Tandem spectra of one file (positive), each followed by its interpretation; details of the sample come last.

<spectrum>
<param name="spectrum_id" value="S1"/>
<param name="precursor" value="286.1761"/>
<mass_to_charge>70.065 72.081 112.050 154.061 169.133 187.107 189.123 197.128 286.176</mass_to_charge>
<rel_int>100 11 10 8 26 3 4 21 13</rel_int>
<annotation>"C4H8N+" "C4H10N+" "C4H6N3O+" "C6H8N3O2+" "C9H17N2O+" "" "C8H17N2O3+ loss of C5H7NO" "C10H17N2O2+ loss of C3H7NO2" "precursor"</annotation>
</spectrum>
[M+H]+ of C13H23N3O4; a weak lead is Pro-Val-Ala, CC(NC(=O)C(NC(=O)C1CCCN1)C(C)C)C(=O)O or something close to it. Likely class: Carboxylic acids and derivatives. Estimated probability 0.68. tR 80 s.
Structure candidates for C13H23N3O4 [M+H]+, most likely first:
Pro-Val-Ala, CC(NC(=O)C(NC(=O)C1CCCN1)C(C)C)C(=O)O 0.68
other 0.32

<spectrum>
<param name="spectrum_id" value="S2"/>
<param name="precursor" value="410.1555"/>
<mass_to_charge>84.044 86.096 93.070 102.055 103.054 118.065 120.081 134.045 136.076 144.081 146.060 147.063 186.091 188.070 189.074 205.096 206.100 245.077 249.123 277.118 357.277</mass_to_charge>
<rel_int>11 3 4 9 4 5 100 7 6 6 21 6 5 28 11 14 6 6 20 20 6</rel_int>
<annotation>"C4H6NO+" "" "C7H9+" "C4H8NO2+" "C8H7+" "C8H8N+" "C8H10N+" "C4H8NO4+" "C8H10NO+" "C10H10N+" "C9H8NO+" "" "C12H12NO+" "C11H10NO2+" "" "C11H13N2O2+" "" "C9H13N2O6+" "C13H17N2O3+" "C14H17N2O4+" ""</annotation>
</spectrum>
[M+H]+ of C18H23N3O8; a weak lead is Phe-Glu-Asp, NC(Cc1ccccc1)C(=O)NC(CCC(=O)O)C(=O)NC(CC(=O)O)C(=O)O or something close to it. Likely class: Polypeptides. Estimated probability 0.67. tR 164 s.
Structure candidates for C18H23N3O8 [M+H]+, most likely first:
Phe-Glu-Asp, NC(Cc1ccccc1)C(=O)NC(CCC(=O)O)C(=O)NC(CC(=O)O)C(=O)O 0.67
other 0.33

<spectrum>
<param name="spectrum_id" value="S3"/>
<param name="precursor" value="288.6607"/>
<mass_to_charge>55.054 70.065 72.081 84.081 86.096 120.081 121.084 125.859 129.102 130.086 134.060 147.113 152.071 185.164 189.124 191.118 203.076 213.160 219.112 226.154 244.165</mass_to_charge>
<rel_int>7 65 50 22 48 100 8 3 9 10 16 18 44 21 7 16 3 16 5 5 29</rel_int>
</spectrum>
Small ions: 86.096 C5H12N+, 84.081 C5H10N+, 72.081 C4H10N+, 70.065 C4H8N+, 55.054 C4H7+. Often a marker: 86.096 (leucine or isoleucine immonium), 84.081 (lysine or pipecolate immonium), 70.065 (proline immonium); isomers are possible. No confident formula. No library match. tR 175 s.

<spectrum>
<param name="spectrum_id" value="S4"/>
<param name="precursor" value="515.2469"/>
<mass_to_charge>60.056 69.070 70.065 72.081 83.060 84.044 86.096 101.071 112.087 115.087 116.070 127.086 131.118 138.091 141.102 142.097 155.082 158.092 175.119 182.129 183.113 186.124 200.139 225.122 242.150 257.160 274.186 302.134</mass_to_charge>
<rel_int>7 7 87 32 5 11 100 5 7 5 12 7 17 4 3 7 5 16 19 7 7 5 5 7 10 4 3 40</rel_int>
<annotation>"" "C5H9+" "C4H8N+" "C4H10N+" "C4H7N2+" "C4H6NO+" "C5H12N+" "C4H9N2O+" "C5H10N3+" "C5H11N2O+" "C5H10NO2+" "C6H11N2O+" "C6H15N2O+" "" "" "C6H12N3O+" "C7H11N2O2+" "C6H12N3O2+" "C6H15N4O2+" "C9H16N3O+" "C9H15N2O2+" "C8H16N3O2+" "C9H18N3O2+" "" "C11H20N3O3+" "" "" "C12H20N3O6+"</annotation>
</spectrum>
C21H35N6O9+; most likely C21H34N6O9 as [M+H]+. No structure assigned. Likely class: Carboxylic acids and derivatives. A better scan would help confirm this. Estimated probability 0.87. tR 178 s.
Structure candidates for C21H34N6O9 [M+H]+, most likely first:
CC(C)C(NC(=O)C(N)CC(N)=O)C(=O)N1CCCC1C(=O)NCC(=O)NC(CCC(=O)O)C(=O)O (in silico) 0.17
other 0.83

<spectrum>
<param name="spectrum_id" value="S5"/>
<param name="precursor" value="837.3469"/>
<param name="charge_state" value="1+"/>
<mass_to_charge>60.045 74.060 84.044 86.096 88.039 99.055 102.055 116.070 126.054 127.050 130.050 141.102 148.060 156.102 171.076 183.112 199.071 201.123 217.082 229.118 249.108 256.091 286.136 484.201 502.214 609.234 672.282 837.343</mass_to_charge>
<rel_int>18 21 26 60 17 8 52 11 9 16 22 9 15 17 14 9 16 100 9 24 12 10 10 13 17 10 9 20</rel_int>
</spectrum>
Small ions: 171.076 C7H11N2O3+, 156.102 C8H14NO2+, 148.060 C5H10NO4+, 130.050 C5H8NO3+, 127.050 C5H7N2O2+, 126.054 C6H8NO2+, 116.070 C5H10NO2+, 102.055 C4H8NO2+, 99.055 C4H7N2O+, 88.039 C3H6NO2+, 86.096 C5H12N+, 84.044 C4H6NO+, 74.060 C3H8NO+, 60.045 C2H6NO+. Often a marker: 86.096 (leucine or isoleucine immonium), 84.044 (glutamate or glutamine fragment); isomers are possible. No confident formula. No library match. tR 182 s.

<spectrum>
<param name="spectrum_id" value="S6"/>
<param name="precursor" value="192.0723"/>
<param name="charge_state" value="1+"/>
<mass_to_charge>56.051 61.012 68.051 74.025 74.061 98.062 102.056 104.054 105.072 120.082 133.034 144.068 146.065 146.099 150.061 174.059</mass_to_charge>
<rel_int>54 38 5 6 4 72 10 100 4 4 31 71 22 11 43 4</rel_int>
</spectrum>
Precursor loses C2H2O to 150.061, CH4S to 144.068. No confident formula. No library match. tR 189 s.

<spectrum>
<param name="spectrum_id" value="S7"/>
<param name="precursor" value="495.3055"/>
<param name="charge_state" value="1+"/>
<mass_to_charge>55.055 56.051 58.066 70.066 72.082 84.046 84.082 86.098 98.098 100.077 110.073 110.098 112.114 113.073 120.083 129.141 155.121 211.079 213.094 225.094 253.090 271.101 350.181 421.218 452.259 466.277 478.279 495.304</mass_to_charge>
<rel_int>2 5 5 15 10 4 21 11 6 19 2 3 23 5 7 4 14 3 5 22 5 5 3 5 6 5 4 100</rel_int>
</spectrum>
Precursor loses NH3 to 478.279. No confident formula. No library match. tR 222 s.

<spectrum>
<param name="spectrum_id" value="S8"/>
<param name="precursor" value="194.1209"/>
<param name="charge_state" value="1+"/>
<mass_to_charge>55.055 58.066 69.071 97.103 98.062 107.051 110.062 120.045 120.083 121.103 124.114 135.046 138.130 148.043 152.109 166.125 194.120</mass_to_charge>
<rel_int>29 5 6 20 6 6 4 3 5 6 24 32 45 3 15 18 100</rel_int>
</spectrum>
Precursor loses CO to 166.125, C2H2O to 152.109, C3H9N to 135.046. No confident formula. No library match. tR 270 s.

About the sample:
Source: Mus musculus
Mass spectrometer: Q Exactive
Title: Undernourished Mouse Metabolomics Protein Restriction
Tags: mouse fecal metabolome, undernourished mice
